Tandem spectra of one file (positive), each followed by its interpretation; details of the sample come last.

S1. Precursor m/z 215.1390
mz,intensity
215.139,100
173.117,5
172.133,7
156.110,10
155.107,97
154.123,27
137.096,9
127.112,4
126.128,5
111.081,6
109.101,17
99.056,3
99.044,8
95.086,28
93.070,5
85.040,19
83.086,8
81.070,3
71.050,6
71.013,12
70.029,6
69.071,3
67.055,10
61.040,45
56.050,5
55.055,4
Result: Tentatively Dethiobiotin, CC1NC(=O)NC1CCCCCC(=O)O (C10H18N2O3, [M+H]+). Confidence 0.59. Elutes at 2.5 min.
Peak formulas, by exact mass: m/z 55.055 C4H7+; m/z 56.050 C3H6N+; m/z 67.055 C5H7+; m/z 70.029 C3H4NO+; m/z 71.013 C3H3O2+; m/z 71.050 C4H7O+; m/z 83.086 C6H11+; m/z 85.040 C3H5N2O+; m/z 93.070 C7H9+; m/z 95.086 C7H11+; m/z 99.044 C5H7O2+; m/z 109.101 C8H13+; m/z 111.081 C7H11O+; m/z 126.128 C8H16N+ (loss of C2H3NO3); m/z 137.096 C9H13O+ (loss of CH6N2O2); m/z 154.123 C9H16NO+ (loss of CH3NO2); m/z 155.107 C9H15O2+ (loss of CH4N2O); m/z 172.133 C9H18NO2+ (loss of HNCO); m/z 173.117 C9H17O3+ (loss of CH2N2); m/z 215.139 C10H19N2O3+ (precursor)
Ranked candidates for C10H18N2O3 [M+H]+: Dethiobiotin, CC1NC(=O)NC1CCCCCC(=O)O, p=0.59; none of these, p=0.41

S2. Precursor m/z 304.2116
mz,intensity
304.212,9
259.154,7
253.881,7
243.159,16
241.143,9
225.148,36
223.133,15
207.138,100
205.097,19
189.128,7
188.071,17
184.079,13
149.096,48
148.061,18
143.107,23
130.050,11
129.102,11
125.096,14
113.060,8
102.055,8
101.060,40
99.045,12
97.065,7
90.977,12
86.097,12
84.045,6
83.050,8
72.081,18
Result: Best ion formula, uncertain: C15H30NO5+. Confidence 0.52. Elutes at 2.4 min.
Peak formulas, by exact mass: m/z 72.081 C4H10N+; m/z 83.050 C5H7O+; m/z 84.045 C4H6NO+; m/z 86.097 C5H12N+; m/z 97.065 C6H9O+; m/z 99.045 C5H7O2+; m/z 101.060 C5H9O2+; m/z 102.055 C4H8NO2+; m/z 113.060 C6H9O2+; m/z 125.096 C8H13O+; m/z 130.050 C5H8NO3+; m/z 143.107 C8H15O2+; m/z 148.061 C5H10NO4+; m/z 149.096 C10H13O+; m/z 189.128 C13H17O+; m/z 207.138 C13H19O2+ (loss of C2H11NO3); m/z 223.133 C13H19O3+ (loss of C2H11NO2); m/z 225.148 C13H21O3+ (loss of C2H9NO2); m/z 241.143 C13H21O4+ (loss of C2H9NO); m/z 243.159 C13H23O4+ (loss of C2H7NO); m/z 259.154 C13H23O5+ (loss of C2H7N); m/z 304.212 C15H30NO5+ (precursor)

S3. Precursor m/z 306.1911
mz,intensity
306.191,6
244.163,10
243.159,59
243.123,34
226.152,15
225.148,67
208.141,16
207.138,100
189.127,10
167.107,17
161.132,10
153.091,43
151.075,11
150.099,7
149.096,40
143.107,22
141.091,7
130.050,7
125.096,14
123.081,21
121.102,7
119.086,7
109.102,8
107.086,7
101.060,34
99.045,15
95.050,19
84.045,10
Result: Ion C14H28NO6+, likely [M+NH4]+ of C14H24O6; structure open. Confidence 0.88. Elutes at 2.4 min.
Peak formulas, by exact mass: m/z 95.050 C6H7O+; m/z 99.045 C5H7O2+; m/z 101.060 C5H9O2+; m/z 107.086 C8H11+; m/z 109.102 C8H13+; m/z 119.086 C9H11+; m/z 121.102 C9H13+; m/z 123.081 C8H11O+; m/z 125.096 C8H13O+; m/z 141.091 C8H13O2+; m/z 143.107 C8H15O2+; m/z 149.096 C10H13O+; m/z 151.075 C9H11O2+; m/z 153.091 C9H13O2+; m/z 161.132 C12H17+; m/z 167.107 C10H15O2+; m/z 189.127 C13H17O+; m/z 207.138 C13H19O2+ (loss of CH9NO4); m/z 225.148 C13H21O3+ (loss of CH7NO3); m/z 243.123 C12H19O5+ (loss of C2H9NO); m/z 243.159 C13H23O4+ (loss of CH5NO2); m/z 306.191 C14H28NO6+ (precursor)

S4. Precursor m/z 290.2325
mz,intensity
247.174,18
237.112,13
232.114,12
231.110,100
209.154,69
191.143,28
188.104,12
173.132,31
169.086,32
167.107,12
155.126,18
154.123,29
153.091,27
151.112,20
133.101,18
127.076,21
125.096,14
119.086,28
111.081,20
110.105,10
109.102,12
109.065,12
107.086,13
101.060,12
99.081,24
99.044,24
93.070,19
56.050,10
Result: Best ion formula, uncertain: C15H32NO4+. A better scan would help confirm this. Confidence 0.73. Elutes at 2.5 min.
Peak formulas, by exact mass: m/z 93.070 C7H9+; m/z 99.044 C5H7O2+; m/z 99.081 C6H11O+; m/z 101.060 C5H9O2+; m/z 107.086 C8H11+; m/z 109.065 C7H9O+; m/z 109.102 C8H13+; m/z 111.081 C7H11O+; m/z 119.086 C9H11+; m/z 125.096 C8H13O+; m/z 127.076 C7H11O2+; m/z 133.101 C10H13+; m/z 151.112 C10H15O+; m/z 153.091 C9H13O2+; m/z 154.123 C9H16NO+; m/z 173.132 C13H17+; m/z 191.143 C13H19O+ (loss of C2H13NO3); m/z 209.154 C13H21O2+ (loss of C2H11NO2)

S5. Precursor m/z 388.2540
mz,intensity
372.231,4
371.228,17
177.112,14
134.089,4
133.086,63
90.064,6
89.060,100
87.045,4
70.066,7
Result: Likely Octaethylene glycol, OCCOCCOCCOCCOCCOCCOCCOCCO (C16H34O9, [M+NH4]+). Likely class: Organooxygen compounds. Confidence 0.90. Elutes at 2.4 min.
Peak formulas, by exact mass: m/z 87.045 C4H7O2+; m/z 89.060 C4H9O2+ from *CCOCCO; m/z 133.086 C6H13O3+ from *CCOCCOCCO; m/z 177.112 C8H17O4+ from *CCOCCOCCOCCO; m/z 371.228 C16H35O9+ (loss of NH3)
Ranked candidates for C16H34O9 [M+NH4]+: Octaethylene glycol, OCCOCCOCCOCCOCCOCCOCCOCCO, p=0.90; none of these, p=0.10

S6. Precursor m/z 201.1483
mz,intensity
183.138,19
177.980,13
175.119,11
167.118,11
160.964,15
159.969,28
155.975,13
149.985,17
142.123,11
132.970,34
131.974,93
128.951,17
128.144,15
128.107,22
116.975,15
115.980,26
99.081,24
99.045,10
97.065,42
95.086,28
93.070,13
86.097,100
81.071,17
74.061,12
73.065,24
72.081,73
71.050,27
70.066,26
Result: Losses from the precursor: H2O to 183.138. Low-mass fragments fit 142.123 C8H16NO+, 128.144 C8H18N+, 128.107 C7H14NO+, 99.081 C6H11O+, 99.045 C5H7O2+, 97.065 C6H9O+, 95.086 C7H11+. Elutes at 2.3 min.

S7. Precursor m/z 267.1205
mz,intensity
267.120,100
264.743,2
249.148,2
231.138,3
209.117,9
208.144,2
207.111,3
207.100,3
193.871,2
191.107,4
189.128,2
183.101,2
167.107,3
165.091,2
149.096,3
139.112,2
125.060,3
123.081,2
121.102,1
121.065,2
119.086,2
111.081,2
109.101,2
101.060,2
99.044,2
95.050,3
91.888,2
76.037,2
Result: Ion C12H20NaO5+, likely [M+Na]+ of C12H20O5; structure open. A better scan would help confirm this. Confidence 0.70. Elutes at 2.3 min.
Peak formulas, by exact mass: m/z 95.050 C6H7O+; m/z 99.044 C5H7O2+; m/z 101.060 C5H9O2+; m/z 109.101 C8H13+; m/z 111.081 C7H11O+; m/z 119.086 C9H11+; m/z 121.065 C8H9O+; m/z 121.102 C9H13+; m/z 123.081 C8H11O+; m/z 125.060 C7H9O2+; m/z 139.112 C9H15O+; m/z 149.096 C10H13O+; m/z 165.091 C10H13O2+; m/z 167.107 C10H15O2+; m/z 183.101 C10H15O3+ (loss of C2H5NaO2); m/z 191.107 C12H15O2+ (loss of H5NaO3); m/z 207.100 C10H16NaO3+ (loss of C2H4O2); m/z 209.117 C12H17O3+ (loss of H3NaO2); m/z 267.120 C12H20NaO5+ (precursor)

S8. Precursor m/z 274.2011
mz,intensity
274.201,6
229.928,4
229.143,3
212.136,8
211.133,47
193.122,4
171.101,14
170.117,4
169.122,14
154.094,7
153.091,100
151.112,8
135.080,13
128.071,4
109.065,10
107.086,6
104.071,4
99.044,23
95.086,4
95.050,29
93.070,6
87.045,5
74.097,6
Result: Best ion formula, uncertain: C14H28NO4+. Confidence 0.72. Elutes at 2.3 min.
Peak formulas, by exact mass: m/z 87.045 C4H7O2+; m/z 93.070 C7H9+; m/z 95.050 C6H7O+; m/z 95.086 C7H11+; m/z 99.044 C5H7O2+; m/z 107.086 C8H11+; m/z 109.065 C7H9O+; m/z 135.080 C9H11O+; m/z 169.122 C10H17O2+; m/z 171.101 C9H15O3+; m/z 193.122 C12H17O2+ (loss of C2H11NO2); m/z 211.133 C12H19O3+ (loss of C2H9NO); m/z 274.201 C14H28NO4+ (precursor)

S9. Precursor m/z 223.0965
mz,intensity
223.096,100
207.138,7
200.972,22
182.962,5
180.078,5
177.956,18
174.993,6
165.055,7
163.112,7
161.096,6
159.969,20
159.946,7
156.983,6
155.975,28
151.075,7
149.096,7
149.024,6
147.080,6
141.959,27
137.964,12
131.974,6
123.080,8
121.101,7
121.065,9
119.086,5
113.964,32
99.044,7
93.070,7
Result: Best ion formula, uncertain: C12H15O4+. The call may need more than this one scan. Some main peaks are unassigned, so the spectrum may be mixed. Elutes at 2.3 min.

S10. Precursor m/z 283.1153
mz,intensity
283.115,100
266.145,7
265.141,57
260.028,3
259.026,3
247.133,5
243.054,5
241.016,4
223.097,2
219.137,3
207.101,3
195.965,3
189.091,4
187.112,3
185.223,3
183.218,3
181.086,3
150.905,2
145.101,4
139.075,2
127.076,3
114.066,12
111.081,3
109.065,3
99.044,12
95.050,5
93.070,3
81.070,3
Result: Composition C12H20NaO6+; not identified further. This ion alone may not settle the call. Elutes at 2.4 min.

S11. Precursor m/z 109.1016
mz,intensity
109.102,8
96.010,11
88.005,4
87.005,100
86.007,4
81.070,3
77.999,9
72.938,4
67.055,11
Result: Composition C8H13+; not identified further. A better scan would help confirm this. Some main peaks are unassigned, so the spectrum may be mixed. Elutes at 2.5 min.

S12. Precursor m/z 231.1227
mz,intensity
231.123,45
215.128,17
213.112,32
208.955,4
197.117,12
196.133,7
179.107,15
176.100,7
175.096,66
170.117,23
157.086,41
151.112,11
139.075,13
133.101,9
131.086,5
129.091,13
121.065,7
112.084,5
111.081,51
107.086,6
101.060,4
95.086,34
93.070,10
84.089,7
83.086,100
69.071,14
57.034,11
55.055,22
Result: Ion C11H19O5+, likely [M+H]+ of C11H18O5; structure open. Confidence 0.86. Elutes at 2.5 min.
Peak formulas, by exact mass: m/z 55.055 C4H7+; m/z 57.034 C3H5O+; m/z 69.071 C5H9+; m/z 83.086 C6H11+; m/z 93.070 C7H9+; m/z 95.086 C7H11+; m/z 101.060 C5H9O2+; m/z 107.086 C8H11+; m/z 111.081 C7H11O+; m/z 121.065 C8H9O+; m/z 129.091 C7H13O2+; m/z 131.086 C10H11+; m/z 133.101 C10H13+ (loss of CH6O5); m/z 139.075 C8H11O2+ (loss of C3H8O3); m/z 151.112 C10H15O+ (loss of CH4O4); m/z 157.086 C8H13O3+ (loss of C3H6O2); m/z 175.096 C8H15O4+ (loss of C3H4O); m/z 213.112 C11H17O4+ (loss of H2O); m/z 231.123 C11H19O5+ (precursor)
Ranked candidates for C11H18O5 [M+H]+: 8-(oxiran-2-ylmethoxy)-8-oxooctanoic acid, O=C(O)CCCCCCC(=O)OCC1CO1, p=0.28; none of these, p=0.72

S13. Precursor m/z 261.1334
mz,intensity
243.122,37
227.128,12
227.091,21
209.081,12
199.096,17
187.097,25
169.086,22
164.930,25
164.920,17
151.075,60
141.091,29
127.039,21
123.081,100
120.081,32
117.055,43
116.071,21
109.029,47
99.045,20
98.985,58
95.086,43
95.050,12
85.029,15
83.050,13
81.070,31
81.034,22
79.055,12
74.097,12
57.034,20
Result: Losses from the precursor: H2O to 243.122, C6H12O6 to 81.070. Low-mass fragments fit 141.091 C8H13O2+, 127.039 C6H7O3+, 123.081 C8H11O+, 120.081 C8H10N+, 117.055 C5H9O3+, 116.071 C5H10NO2+, 99.045 C5H7O2+, 95.086 C7H11+, 95.050 C6H7O+, 85.029 C4H5O2+, 81.070 C6H9+. Commonly read as 120.081 (phenylalanine immonium), though other structures fit. Elutes at 2.3 min.

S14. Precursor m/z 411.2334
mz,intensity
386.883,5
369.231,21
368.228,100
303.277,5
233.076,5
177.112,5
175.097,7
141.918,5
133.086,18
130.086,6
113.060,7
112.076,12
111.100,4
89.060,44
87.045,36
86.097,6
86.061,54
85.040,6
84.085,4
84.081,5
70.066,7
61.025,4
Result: Tentative formulas, best first: C17H35N2O9+ (75% of fragment height). Losses from the precursor: HNCO to 368.228. Low-mass fragments fit 133.086 C6H13O3+, 130.086 C6H12NO2+, 113.060 C6H9O2+, 112.076 C6H10NO+, 89.060 C4H9O2+, 87.045 C4H7O2+, 86.097 C5H12N+, 86.061 C4H8NO+, 85.040 C3H5N2O+. Commonly read as 133.086 (polyethylene glycol unit), 89.060 (polyethylene glycol unit), though other structures fit. Elutes at 2.3 min.

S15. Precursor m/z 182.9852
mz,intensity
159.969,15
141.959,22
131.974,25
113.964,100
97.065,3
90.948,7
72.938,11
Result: Reads as inorganic or metal-containing ion. Confidence 0.80. Elutes at 2.3 min.

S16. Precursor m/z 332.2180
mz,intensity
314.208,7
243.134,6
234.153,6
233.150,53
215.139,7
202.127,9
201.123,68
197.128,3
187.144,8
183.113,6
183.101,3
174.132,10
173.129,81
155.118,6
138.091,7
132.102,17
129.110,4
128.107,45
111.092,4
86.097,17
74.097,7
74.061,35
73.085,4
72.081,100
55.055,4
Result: Ion C15H30N3O5+, likely [M+H]+ of C15H29N3O5; structure open. Likely class: Polypeptides. Confidence 0.99. Elutes at 2.3 min.
Peak formulas, by exact mass: m/z 55.055 C4H7+; m/z 72.081 C4H10N+; m/z 74.061 C3H8NO+; m/z 74.097 C4H12N+; m/z 86.097 C5H12N+; m/z 111.092 C6H11N2+; m/z 128.107 C7H14NO+; m/z 132.102 C6H14NO2+; m/z 138.091 C8H12NO+; m/z 155.118 C8H15N2O+; m/z 173.129 C8H17N2O2+; m/z 183.113 C9H15N2O2+; m/z 187.144 C9H19N2O2+; m/z 201.123 C9H17N2O3+; m/z 215.139 C10H19N2O3+; m/z 233.150 C10H21N2O4+ (loss of C5H9NO); m/z 243.134 C11H19N2O4+ (loss of C4H11NO); m/z 314.208 C15H28N3O4+ (loss of H2O)
Ranked candidates for C15H29N3O5 [M+H]+: Val-Thr-Leu, CC(C)CC(NC(=O)C(NC(=O)C(N)C(C)C)C(C)O)C(=O)O, p=0.16; Val-Thr-Ile, CCC(C)C(NC(=O)C(NC(=O)C(N)C(C)C)C(C)O)C(=O)O, p=0.06; none of these, p=0.78

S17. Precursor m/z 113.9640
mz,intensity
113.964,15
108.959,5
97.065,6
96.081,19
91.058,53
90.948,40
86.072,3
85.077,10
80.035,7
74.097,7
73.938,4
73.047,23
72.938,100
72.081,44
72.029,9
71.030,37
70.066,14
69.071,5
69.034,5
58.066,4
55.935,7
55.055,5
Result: Likely iron adduct ion: FeC2H4NO+. Confidence 0.97. Elutes at 2.5 min.

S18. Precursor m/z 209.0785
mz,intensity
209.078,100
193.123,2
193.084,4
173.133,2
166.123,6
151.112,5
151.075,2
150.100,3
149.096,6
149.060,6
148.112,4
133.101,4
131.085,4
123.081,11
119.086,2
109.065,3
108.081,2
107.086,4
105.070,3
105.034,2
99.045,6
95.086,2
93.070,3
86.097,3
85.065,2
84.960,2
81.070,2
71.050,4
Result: Low-mass fragments fit 123.081 C8H11O+, 109.065 C7H9O+, 107.086 C8H11+, 99.045 C5H7O2+, 95.086 C7H11+, 93.070 C7H9+, 81.070 C6H9+. Elutes at 2.4 min.

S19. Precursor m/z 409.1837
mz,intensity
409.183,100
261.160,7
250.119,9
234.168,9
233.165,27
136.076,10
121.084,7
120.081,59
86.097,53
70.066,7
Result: Low-mass fragments fit 136.076 C8H10NO+, 120.081 C8H10N+, 86.097 C5H12N+. Commonly read as 136.076 (tyrosine immonium), 120.081 (phenylalanine immonium), 86.097 (leucine or isoleucine immonium), though other structures fit. Elutes at 2.4 min.

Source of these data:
Source: Homo sapiens
Mass spectrometer: Q Exactive
Study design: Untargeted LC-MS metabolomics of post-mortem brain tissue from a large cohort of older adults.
This injection: material: brain tissue
Dataset: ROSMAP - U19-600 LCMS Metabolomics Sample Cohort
